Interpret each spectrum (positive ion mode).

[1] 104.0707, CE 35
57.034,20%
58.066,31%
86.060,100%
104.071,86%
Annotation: [M+H]+ of C4H9NO2; best candidate, uncertain: 3-aminoisobutanoic acid, CC(CN)C(=O)O. RT 1192 s.
Candidates for C4H9NO2 [M+H]+, with the chance of each: 0.62 3-aminoisobutanoic acid, CC(CN)C(=O)O; 0.38 other
Peak assignments: 104.071 C4H10NO2+ precursor; 86.060 C4H8NO+ (H2O lost); 58.066 C3H8N+ (CH2O2 lost); 57.034 C3H5O+ (CH5NO lost)

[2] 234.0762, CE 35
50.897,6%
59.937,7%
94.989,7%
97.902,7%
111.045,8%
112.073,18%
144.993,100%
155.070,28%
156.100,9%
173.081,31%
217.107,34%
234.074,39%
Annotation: [M+Na]+ of C7H17NO4S; best candidate, uncertain: C[N+](C)(CCO)CCCS(=O)(=O)[O-]. Class: Organic sulfonic acids and derivatives. RT 1192 s.
Candidates for C7H17NO4S [M+Na]+, with the chance of each: 0.58 C[N+](C)(CCO)CCCS(=O)(=O)[O-]; 0.42 other
Peak assignments: 156.100 C6H15NNaO2+ (CH2O2S lost); 144.993 C3H6NaO3S+ (C4H11NO lost); 112.073 C4H11NNaO+; 111.045 C6H7O2+

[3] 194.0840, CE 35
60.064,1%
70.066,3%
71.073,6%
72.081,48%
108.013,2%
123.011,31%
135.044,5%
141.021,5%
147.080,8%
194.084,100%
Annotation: Best ion formula, uncertain: C7H16NO3S+. RT 1195 s.
Peak assignments: 194.084 C7H16NO3S+ precursor; 123.011 C3H7O3S+ (C4H9N lost); 72.081 C4H10N+; 70.066 C4H8N+

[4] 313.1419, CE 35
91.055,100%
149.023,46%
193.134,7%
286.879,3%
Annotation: Likely Benzyl butyl phthalate, CCCCOC(=O)c1ccccc1C(=O)OCc1ccccc1 or a close isomer (C19H20O4, [M+H]+). RT 1195 s.
Candidates for C19H20O4 [M+H]+, with the chance of each: 0.86 Benzyl butyl phthalate, CCCCOC(=O)c1ccccc1C(=O)OCc1ccccc1; 0.14 other
Peak assignments: 149.023 C8H5O3+; 91.055 C7H7+

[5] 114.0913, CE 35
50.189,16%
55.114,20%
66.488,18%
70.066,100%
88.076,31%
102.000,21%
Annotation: Ion C6H12NO+, likely [M+H]+ of C6H11NO; structure open. RT 1199 s.
Candidates for C6H11NO [M+H]+, with the chance of each: 0.14 2,4,5-trimethyl-2,5-dihydro-1,3-oxazole, CC1=NC(C)OC1C; 0.86 other
Peak assignments: 88.076 C4H10NO+ (C2H2 lost); 70.066 C4H8N+ (C2H4O lost)

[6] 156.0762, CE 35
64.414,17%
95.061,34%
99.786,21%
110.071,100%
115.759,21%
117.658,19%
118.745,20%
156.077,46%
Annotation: Likely histidine, NC(Cc1c[nH]cn1)C(=O)O or a close isomer (C6H9N3O2, [M+H]+). Class: Carboxylic acids and derivatives. The spectrum may be mixed. RT 1199 s.
Candidates for C6H9N3O2 [M+H]+, with the chance of each: 0.37 histidine, NC(Cc1c[nH]cn1)C(=O)O; 0.03 NC(Cc1cn2n1C2)C(=O)O; 0.03 2-amino-3-(4H-pyrazol-3-yl)propanoic acid, NC(CC1=NN=CC1)C(=O)O; 0.57 other
Peak assignments: 156.077 C6H10N3O2+ precursor; 110.071 C5H8N3+ (CH2O2 lost); 95.061 C5H7N2+ (CH3NO2 lost)

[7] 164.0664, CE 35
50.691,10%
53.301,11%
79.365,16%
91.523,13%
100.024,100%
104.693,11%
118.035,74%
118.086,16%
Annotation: Probably not a sample metabolite as such: magnesium adduct ion, MgC6H10N3O+. A better scan would help confirm this. RT 1202 s.

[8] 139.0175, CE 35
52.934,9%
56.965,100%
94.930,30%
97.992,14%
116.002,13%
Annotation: Likely inorganic or metal-containing ion. RT 1203 s.

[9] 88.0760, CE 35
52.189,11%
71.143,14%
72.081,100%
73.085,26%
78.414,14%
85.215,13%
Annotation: The ion is C4H10NO+. RT 1205 s.

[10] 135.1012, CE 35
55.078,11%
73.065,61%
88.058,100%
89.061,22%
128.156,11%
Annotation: The ion is C6H15O3+. A better scan would help confirm this. Much of the strong signal is not assigned to this ion. RT 1206 s.

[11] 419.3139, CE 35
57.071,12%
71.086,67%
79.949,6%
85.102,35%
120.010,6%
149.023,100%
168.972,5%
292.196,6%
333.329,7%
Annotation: Ion C26H43O4+, likely [M+H]+ of C26H42O4; structure open. Class: Benzene and substituted derivatives. RT 1209 s.
Candidates for C26H42O4 [M+H]+, with the chance of each: 0.30 Diisononyl phthalate, CC(C)CCCCCCOC(=O)c1ccccc1C(=O)OCCCCCCC(C)C; 0.05 Bis(3,5,5-trimethylhexyl) phthalate, CC(CCOC(=O)c1ccccc1C(=O)OCCC(C)CC(C)(C)C)CC(C)(C)C; 0.03 bis(2,4-dimethylheptyl) benzene-1,2-dicarboxylate, CCCC(C)CC(C)COC(=O)c1ccccc1C(=O)OCC(C)CC(C)CCC; 0.62 other
Peak assignments: 149.023 C8H5O3+; 85.102 C6H13+; 71.086 C5H11+; 57.071 C4H9+

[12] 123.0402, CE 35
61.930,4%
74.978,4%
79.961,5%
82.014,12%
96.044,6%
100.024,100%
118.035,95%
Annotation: Probably not a sample metabolite as such: magnesium adduct ion, MgC4H7N2O+. RT 1209 s.

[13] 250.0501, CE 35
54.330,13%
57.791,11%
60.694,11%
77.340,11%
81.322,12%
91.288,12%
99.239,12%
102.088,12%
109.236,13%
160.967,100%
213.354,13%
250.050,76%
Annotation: The ion is C7H17KNO4S+. This ion alone may not settle the call. RT 1213 s.

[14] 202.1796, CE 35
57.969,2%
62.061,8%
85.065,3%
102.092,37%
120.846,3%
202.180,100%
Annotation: Likely 4-Hydroxy-1-(2-hydroxyethyl)-2,2,6,6-tetramethylpiperidine, CC1(C)CC(O)CC(C)(C)N1CCO (C11H23NO2, [M+H]+). RT 1213 s.
Candidates for C11H23NO2 [M+H]+, with the chance of each: 0.78 4-Hydroxy-1-(2-hydroxyethyl)-2,2,6,6-tetramethylpiperidine, CC1(C)CC(O)CC(C)(C)N1CCO; 0.04 1-(2-hydroxyethyl)-2,2,5,6-tetramethylpiperidin-4-ol, CC1C(O)CC(C)(C)N(CCO)C1C; 0.04 1-(2-hydroxyethyl)-2,2,5,5-tetramethylpiperidin-4-ol, CC1(C)CN(CCO)C(C)(C)CC1O; 0.14 other
Peak assignments: 202.180 C11H24NO2+ precursor; 102.092 C5H12NO+; 85.065 C5H9O+; 62.061 C2H8NO+

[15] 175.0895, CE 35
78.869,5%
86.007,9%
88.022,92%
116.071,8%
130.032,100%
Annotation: [M+H]+ of C7H14N2OS; best candidate, uncertain: N,N-dimethylmorpholine-4-carbothioamide, CN(C)C(=S)N1CCOCC1. RT 1213 s.
Candidates for C7H14N2OS [M+H]+, with the chance of each: 0.59 N,N-dimethylmorpholine-4-carbothioamide, CN(C)C(=S)N1CCOCC1; 0.41 other
Peak assignments: 130.032 C5H8NOS+ (C2H7N lost); 88.022 C3H6NS+ (C4H9NO lost); 86.007 C3H4NS+ (C4H11NO lost)

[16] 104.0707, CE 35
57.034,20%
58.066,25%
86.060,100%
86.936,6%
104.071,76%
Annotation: [M+H]+ of C4H9NO2; best candidate, uncertain: 3-aminoisobutanoic acid, CC(CN)C(=O)O. RT 1216 s.
Candidates for C4H9NO2 [M+H]+, with the chance of each: 0.62 3-aminoisobutanoic acid, CC(CN)C(=O)O; 0.38 other
Peak assignments: 104.071 C4H10NO2+ precursor; 86.060 C4H8NO+ (H2O lost); 58.066 C3H8N+ (CH2O2 lost); 57.034 C3H5O+ (CH5NO lost)

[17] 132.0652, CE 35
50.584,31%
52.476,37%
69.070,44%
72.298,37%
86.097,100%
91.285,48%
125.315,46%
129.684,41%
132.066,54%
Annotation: The ion is C5H10NO3+. A better scan would help confirm this. Much of the strong signal is not assigned to this ion. The spectrum may be mixed. RT 1216 s.

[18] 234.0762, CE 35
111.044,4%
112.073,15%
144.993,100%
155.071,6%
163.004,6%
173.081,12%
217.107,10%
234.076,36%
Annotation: [M+Na]+ of C7H17NO4S; best candidate, uncertain: C[N+](C)(CCO)CCCS(=O)(=O)[O-]. Class: Organic sulfonic acids and derivatives. RT 1216 s.
Candidates for C7H17NO4S [M+Na]+, with the chance of each: 0.59 C[N+](C)(CCO)CCCS(=O)(=O)[O-]; 0.41 other
Peak assignments: 234.076 C7H17NNaO4S+ precursor; 163.004 C3H8NaO4S+ (C4H9N lost); 144.993 C3H6NaO3S+ (C4H11NO lost); 112.073 C4H11NNaO+

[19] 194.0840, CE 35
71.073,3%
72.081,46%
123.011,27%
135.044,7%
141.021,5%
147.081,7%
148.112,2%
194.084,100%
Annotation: Best ion formula, uncertain: C7H16NO3S+. RT 1220 s.
Peak assignments: 194.084 C7H16NO3S+ precursor; 123.011 C3H7O3S+ (C4H9N lost); 72.081 C4H10N+

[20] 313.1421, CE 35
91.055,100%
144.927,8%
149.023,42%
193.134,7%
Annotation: Likely Benzyl butyl phthalate, CCCCOC(=O)c1ccccc1C(=O)OCc1ccccc1 or a close isomer (C19H20O4, [M+H]+). Class: Benzene and substituted derivatives. RT 1220 s.
Candidates for C19H20O4 [M+H]+, with the chance of each: 0.86 Benzyl butyl phthalate, CCCCOC(=O)c1ccccc1C(=O)OCc1ccccc1; 0.14 other
Peak assignments: 149.023 C8H5O3+; 91.055 C7H7+

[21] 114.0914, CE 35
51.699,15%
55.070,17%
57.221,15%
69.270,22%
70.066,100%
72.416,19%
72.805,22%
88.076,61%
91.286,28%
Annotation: The ion is C6H12NO+. RT 1223 s.
Candidates for C6H11NO [M+H]+, with the chance of each: 0.16 2,4,5-trimethyl-2,5-dihydro-1,3-oxazole, CC1=NC(C)OC1C; 0.84 other
Peak assignments: 88.076 C4H10NO+ (C2H2 lost); 70.066 C4H8N+ (C2H4O lost)

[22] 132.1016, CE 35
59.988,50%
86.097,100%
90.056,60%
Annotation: Ion C6H14NO2+, likely [M+H]+ of C6H13NO2; structure open. The spectrum may be mixed. RT 1227 s.
Candidates for C6H13NO2 [M+H]+, with the chance of each: 0.11 2-(propan-2-ylamino)propanoic acid, CC(C)NC(C)C(=O)O; 0.05 2-[methyl(propan-2-yl)amino]acetic acid, CC(C)N(C)CC(=O)O; 0.04 Leucine, CC(C)CC(N)C(=O)O; 0.04 Isoleucine, CCC(C)C(N)C(=O)O; 0.76 other
Peak assignments: 90.056 C3H8NO2+ (C3H6 lost); 86.097 C5H12N+ (CH2O2 lost)

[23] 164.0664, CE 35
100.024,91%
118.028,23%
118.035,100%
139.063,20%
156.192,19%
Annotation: Probably not a sample metabolite as such: magnesium adduct ion, MgC6H10N3O+. A better scan would help confirm this. RT 1227 s.

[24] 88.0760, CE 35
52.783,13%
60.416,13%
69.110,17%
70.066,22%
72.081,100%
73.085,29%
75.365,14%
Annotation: Ion C4H10NO+, likely [M+H]+ of C4H9NO; structure open. RT 1230 s.

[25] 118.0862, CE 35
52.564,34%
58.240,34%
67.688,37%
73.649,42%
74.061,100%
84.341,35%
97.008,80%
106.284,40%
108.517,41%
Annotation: The ion is C5H12NO2+. A better scan would help confirm this. Much of the strong signal is not assigned to this ion. RT 1231 s.

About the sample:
Sample origin: Mus musculus
Mass spectrometer: Thermo Q Exactive Orbitrap
Run details: health: normal pregnancy (euglycemic); time: embryonic day 12; genotype: wild type dam; material: fetal brain; treatment: 13C-glucose infusion of dam for 3 hours
Data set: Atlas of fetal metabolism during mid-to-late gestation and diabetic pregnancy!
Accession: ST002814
